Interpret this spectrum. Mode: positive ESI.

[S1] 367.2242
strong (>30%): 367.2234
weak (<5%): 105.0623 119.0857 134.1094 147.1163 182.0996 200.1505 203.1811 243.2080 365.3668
Composition C22H32NaO3+; not identified further. Another ion of the same compound would help confirm this. Elutes at 7.3 min.

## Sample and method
Source: Alcyonacea (coral)
MS platform: maXis 4G
Preparation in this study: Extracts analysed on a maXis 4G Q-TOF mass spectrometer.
Method: maXis 4G, LC-MS/MS
Material: coral extract
Dataset: SIO coral
